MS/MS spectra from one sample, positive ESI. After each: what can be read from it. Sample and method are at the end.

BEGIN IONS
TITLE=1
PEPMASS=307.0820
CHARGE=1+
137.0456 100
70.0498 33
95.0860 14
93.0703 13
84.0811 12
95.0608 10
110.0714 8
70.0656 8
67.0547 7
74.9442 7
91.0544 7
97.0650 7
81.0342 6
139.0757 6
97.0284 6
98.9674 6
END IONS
Low-mass fragments fit 95.0860 C7H11+, 95.0608 C5H7N2+, 93.0703 C7H9+, 91.0544 C7H7+, 84.0811 C5H10N+, 70.0656 C4H8N+, 67.0547 C5H7+. Formula: undetermined. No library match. tR 3.0 min.

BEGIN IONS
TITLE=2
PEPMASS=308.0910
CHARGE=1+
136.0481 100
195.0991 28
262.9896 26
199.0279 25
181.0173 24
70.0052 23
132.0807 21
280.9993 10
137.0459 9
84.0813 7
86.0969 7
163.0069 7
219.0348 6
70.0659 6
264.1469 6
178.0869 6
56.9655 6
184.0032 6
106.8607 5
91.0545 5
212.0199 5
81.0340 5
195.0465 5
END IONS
Low-mass fragments fit 91.0545 C7H7+, 86.0969 C5H12N+, 84.0813 C5H10N+, 70.0659 C4H8N+. Ranked ion formulas (unconfirmed): C10H18N3O6S+ 0.10. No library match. tR 3.0 min.

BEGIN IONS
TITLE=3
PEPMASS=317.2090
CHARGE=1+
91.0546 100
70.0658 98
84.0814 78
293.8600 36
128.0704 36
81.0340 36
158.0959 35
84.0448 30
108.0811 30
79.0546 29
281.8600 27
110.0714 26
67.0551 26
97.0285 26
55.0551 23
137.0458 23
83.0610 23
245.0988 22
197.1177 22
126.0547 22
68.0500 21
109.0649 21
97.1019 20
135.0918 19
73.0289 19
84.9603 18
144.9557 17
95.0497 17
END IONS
Low-mass fragments fit 108.0811 C7H10N+, 97.1019 C7H13+, 91.0546 C7H7+, 84.0814 C5H10N+, 84.0448 C4H6NO+, 83.0610 C4H7N2+, 79.0546 C6H7+, 73.0289 C3H5O2+, 70.0658 C4H8N+, 68.0500 C4H6N+, 67.0551 C5H7+, 55.0551 C4H7+. Possible markers: 91.0546 (benzyl or tropylium), 84.0814 (lysine or pipecolate immonium), 84.0448 (glutamate or glutamine fragment). Formula: undetermined. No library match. tR 3.0 min.

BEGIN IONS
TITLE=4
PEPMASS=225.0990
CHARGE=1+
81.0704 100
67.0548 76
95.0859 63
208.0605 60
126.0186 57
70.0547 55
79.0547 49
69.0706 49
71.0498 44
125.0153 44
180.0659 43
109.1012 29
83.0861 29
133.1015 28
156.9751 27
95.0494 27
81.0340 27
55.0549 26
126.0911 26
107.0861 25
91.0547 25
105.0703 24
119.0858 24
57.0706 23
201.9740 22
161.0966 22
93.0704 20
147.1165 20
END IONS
Low-mass fragments fit 133.1015 C10H13+, 119.0858 C9H11+, 107.0861 C8H11+, 105.0703 C8H9+, 95.0859 C7H11+, 93.0704 C7H9+, 91.0547 C7H7+, 83.0861 C6H11+, 81.0704 C6H9+, 79.0547 C6H7+, 69.0706 C5H9+, 67.0548 C5H7+, 57.0706 C4H9+, 55.0549 C4H7+. Possible markers: 91.0547 (benzyl or tropylium). Formula: undetermined. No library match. tR 3.0 min.

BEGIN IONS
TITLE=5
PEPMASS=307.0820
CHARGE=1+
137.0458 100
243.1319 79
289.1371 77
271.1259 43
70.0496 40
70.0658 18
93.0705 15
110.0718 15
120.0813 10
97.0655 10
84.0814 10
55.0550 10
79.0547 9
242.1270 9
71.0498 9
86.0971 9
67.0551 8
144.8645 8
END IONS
Low-mass fragments fit 120.0813 C8H10N+, 93.0705 C7H9+, 86.0971 C5H12N+, 84.0814 C5H10N+, 79.0547 C6H7+, 70.0658 C4H8N+, 67.0551 C5H7+, 55.0550 C4H7+. Possible markers: 70.0658 (proline immonium). Formula: undetermined. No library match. tR 3.0 min.

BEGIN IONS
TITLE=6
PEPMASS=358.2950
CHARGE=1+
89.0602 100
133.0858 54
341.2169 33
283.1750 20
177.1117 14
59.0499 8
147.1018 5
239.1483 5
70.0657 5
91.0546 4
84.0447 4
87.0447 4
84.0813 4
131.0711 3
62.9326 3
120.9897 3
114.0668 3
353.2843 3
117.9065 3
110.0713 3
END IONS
Tentative composition C20H40NO4+. Confidence 0.81. tR 3.0 min.
Fragment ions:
  59.0499 C3H7O+
  70.0657 C4H8N+
  91.0546 C7H7+
  147.1018 C7H15O3+

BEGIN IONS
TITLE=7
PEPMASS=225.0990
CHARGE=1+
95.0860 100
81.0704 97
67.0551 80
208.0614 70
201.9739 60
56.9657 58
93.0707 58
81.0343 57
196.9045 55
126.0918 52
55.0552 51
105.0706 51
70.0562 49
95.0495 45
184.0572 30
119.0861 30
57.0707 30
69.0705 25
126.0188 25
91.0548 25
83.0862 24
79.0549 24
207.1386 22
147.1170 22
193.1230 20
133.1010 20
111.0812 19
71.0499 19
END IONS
Low-mass fragments fit 126.0188 C5H4NO3+, 119.0861 C9H11+, 105.0706 C8H9+, 95.0860 C7H11+, 93.0707 C7H9+, 91.0548 C7H7+, 83.0862 C6H11+, 81.0704 C6H9+, 79.0549 C6H7+, 69.0705 C5H9+, 67.0551 C5H7+, 57.0707 C4H9+, 55.0552 C4H7+. Possible markers: 91.0548 (benzyl or tropylium). Ranked ion formulas (unconfirmed): C9H13N4O3+ 0.28. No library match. tR 3.1 min.

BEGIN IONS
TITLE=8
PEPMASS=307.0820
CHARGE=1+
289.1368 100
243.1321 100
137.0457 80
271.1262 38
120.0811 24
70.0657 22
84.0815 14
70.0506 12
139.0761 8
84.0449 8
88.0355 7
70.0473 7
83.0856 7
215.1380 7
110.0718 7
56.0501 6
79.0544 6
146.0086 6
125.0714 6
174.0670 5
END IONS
Low-mass fragments fit 120.0811 C8H10N+, 84.0815 C5H10N+, 84.0449 C4H6NO+, 83.0856 C6H11+, 79.0544 C6H7+, 70.0657 C4H8N+, 56.0501 C3H6N+. Possible markers: 120.0811 (phenylalanine immonium), 70.0657 (proline immonium). Formula: undetermined. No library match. tR 3.1 min.

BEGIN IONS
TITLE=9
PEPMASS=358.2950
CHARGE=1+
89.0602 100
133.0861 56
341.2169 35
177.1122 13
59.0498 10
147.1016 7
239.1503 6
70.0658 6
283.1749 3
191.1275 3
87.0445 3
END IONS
Tentative composition C20H40NO4+. Confidence 0.81. tR 3.1 min.
Fragment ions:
  59.0498 C3H7O+
  70.0658 C4H8N+
  147.1016 C7H15O3+

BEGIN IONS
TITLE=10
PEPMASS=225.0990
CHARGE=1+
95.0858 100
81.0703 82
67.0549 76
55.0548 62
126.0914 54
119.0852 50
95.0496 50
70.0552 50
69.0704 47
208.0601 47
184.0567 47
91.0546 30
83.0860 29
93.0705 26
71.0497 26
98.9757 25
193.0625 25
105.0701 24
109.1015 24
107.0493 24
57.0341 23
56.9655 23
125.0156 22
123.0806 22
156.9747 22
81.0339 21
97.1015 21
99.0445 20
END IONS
Low-mass fragments fit 109.1015 C8H13+, 105.0701 C8H9+, 95.0858 C7H11+, 93.0705 C7H9+, 91.0546 C7H7+, 83.0860 C6H11+, 81.0703 C6H9+, 69.0704 C5H9+, 67.0549 C5H7+, 57.0341 C3H5O+, 55.0548 C4H7+. Possible markers: 91.0546 (benzyl or tropylium). Ranked ion formulas (unconfirmed): C9H13N4O3+ 0.21. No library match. tR 3.1 min.

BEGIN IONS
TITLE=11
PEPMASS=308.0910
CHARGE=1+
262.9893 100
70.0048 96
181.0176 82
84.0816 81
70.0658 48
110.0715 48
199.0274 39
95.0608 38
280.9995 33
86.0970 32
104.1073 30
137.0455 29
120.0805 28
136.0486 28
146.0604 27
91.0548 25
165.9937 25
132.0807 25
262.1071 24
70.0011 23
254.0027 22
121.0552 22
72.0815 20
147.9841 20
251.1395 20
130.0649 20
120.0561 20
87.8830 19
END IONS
Low-mass fragments fit 104.1073 C5H14NO+, 95.0608 C5H7N2+, 91.0548 C7H7+, 86.0970 C5H12N+, 84.0816 C5H10N+, 72.0815 C4H10N+, 70.0658 C4H8N+. Possible markers: 104.1073 (choline), 91.0548 (benzyl or tropylium), 86.0970 (leucine or isoleucine immonium). Formula: undetermined. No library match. tR 3.1 min.

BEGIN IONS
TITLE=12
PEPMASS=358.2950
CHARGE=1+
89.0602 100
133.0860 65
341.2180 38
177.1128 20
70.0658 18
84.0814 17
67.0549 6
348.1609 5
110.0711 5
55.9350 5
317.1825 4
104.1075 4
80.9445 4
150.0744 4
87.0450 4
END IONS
Tentative composition C20H40NO4+. Confidence 0.81. tR 3.1 min.
Fragment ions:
  67.0549 C5H7+
  70.0658 C4H8N+
  84.0814 C5H10N+
  87.0450 C4H7O2+
  104.1075 C5H14NO+

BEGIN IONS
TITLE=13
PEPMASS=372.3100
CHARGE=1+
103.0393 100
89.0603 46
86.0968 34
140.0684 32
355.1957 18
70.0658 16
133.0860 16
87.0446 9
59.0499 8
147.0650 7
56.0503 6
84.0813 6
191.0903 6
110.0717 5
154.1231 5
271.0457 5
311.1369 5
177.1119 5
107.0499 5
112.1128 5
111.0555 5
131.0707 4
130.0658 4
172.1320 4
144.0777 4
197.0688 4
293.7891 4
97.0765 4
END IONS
Tentative composition C21H42NO4+. A better scan would help confirm this. Confidence 0.72. tR 3.1 min.
Fragment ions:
  56.0503 C3H6N+
  59.0499 C3H7O+
  70.0658 C4H8N+
  84.0813 C5H10N+
  86.0968 C5H12N+
  87.0446 C4H7O2+
  103.0393 C4H7O3+
  107.0499 C7H7O+
  112.1128 C7H14N+
  130.0658 C9H8N+
  131.0707 C6H11O3+
  147.0650 C6H11O4+
  154.1231 C9H16NO+

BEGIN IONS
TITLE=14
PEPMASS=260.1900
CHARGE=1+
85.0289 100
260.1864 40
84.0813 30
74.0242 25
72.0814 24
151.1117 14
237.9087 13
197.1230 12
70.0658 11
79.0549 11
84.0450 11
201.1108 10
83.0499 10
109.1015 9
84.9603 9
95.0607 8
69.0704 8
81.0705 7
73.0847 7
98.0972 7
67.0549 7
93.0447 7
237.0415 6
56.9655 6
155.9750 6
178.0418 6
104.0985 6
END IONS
Low-mass fragments fit 109.1015 C8H13+, 98.0972 C6H12N+, 84.0813 C5H10N+, 81.0705 C6H9+, 72.0814 C4H10N+, 70.0658 C4H8N+, 69.0704 C5H9+, 67.0549 C5H7+. Possible markers: 84.0813 (lysine or pipecolate immonium). Formula: undetermined. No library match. tR 3.1 min.

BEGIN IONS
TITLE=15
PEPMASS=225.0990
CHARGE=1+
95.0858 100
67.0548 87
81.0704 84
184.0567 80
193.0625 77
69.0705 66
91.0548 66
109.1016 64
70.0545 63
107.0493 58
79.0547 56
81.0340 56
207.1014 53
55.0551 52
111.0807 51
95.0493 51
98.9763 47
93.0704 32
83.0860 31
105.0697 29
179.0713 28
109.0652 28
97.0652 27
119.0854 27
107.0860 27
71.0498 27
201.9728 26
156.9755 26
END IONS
Low-mass fragments fit 109.1016 C8H13+, 107.0860 C8H11+, 95.0858 C7H11+, 93.0704 C7H9+, 91.0548 C7H7+, 83.0860 C6H11+, 81.0704 C6H9+, 79.0547 C6H7+, 69.0705 C5H9+, 67.0548 C5H7+, 55.0551 C4H7+. Possible markers: 91.0548 (benzyl or tropylium). Ranked ion formulas (unconfirmed): C9H13N4O3+ 0.17. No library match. tR 3.1 min.

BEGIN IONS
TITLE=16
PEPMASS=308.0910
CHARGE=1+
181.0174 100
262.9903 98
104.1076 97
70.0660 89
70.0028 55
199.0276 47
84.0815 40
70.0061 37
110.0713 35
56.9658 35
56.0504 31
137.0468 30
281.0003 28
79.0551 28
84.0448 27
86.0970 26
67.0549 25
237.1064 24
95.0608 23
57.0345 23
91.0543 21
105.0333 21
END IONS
Low-mass fragments fit 104.1076 C5H14NO+, 95.0608 C5H7N2+, 91.0543 C7H7+, 86.0970 C5H12N+, 84.0815 C5H10N+, 84.0448 C4H6NO+, 79.0551 C6H7+, 70.0660 C4H8N+, 67.0549 C5H7+, 57.0345 C3H5O+, 56.0504 C3H6N+. Possible markers: 104.1076 (choline), 91.0543 (benzyl or tropylium), 86.0970 (leucine or isoleucine immonium). Formula: undetermined. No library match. tR 3.1 min.

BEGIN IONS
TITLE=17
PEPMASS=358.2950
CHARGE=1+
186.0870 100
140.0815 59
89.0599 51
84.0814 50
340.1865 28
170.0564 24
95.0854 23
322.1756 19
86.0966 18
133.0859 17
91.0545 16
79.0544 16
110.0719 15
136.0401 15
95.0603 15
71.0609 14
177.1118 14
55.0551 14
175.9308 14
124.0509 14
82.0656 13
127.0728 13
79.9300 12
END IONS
Tentative composition C20H40NO4+. A better scan would help confirm this. tR 3.1 min.

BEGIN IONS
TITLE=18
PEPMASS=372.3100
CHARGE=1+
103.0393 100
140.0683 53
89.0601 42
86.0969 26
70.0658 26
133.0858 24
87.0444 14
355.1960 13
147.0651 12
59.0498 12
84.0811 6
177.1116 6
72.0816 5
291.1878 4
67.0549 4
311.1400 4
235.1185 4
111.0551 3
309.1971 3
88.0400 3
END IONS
Tentative composition C21H42NO4+. A better scan would help confirm this. Confidence 0.72. tR 3.1 min.
Fragment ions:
  59.0498 C3H7O+
  70.0658 C4H8N+
  72.0816 C4H10N+
  84.0811 C5H10N+
  86.0969 C5H12N+
  87.0444 C4H7O2+
  103.0393 C4H7O3+
  147.0651 C6H11O4+

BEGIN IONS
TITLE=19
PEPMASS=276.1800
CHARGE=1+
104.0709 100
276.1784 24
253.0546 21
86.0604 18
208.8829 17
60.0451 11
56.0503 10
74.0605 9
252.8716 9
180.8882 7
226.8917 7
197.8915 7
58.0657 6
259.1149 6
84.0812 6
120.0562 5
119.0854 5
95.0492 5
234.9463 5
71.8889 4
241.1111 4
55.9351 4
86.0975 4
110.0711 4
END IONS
Likely formula C13H25NO5 ([M+H]+, ion C13H26NO5+). A better scan would help confirm this. Confidence 0.87. tR 3.1 min.
Structure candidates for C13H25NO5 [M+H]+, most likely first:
  3-hydroxydecanoyl serine, CCCCCCCC(O)CC(=O)NC(CO)C(=O)O, p=0.19
  not listed, p=0.81
Fragment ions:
  56.0503 C3H6N+
  58.0657 C3H8N+
  60.0451 C2H6NO+
  74.0605 C3H8NO+
  84.0812 C5H10N+
  86.0604 C4H8NO+
  86.0975 C5H12N+
  95.0492 C6H7O+
  104.0709 C4H10NO2+
  119.0854 C9H11+
  276.1784 C13H26NO5+ (precursor)

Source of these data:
Sample origin: Papio
Acquired on: Q Exactive
Preparation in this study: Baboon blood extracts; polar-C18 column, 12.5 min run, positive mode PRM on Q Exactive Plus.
Material: blood
Method: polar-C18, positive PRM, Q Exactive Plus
Data set: Massive UTEP BB Pos PRM 04192019
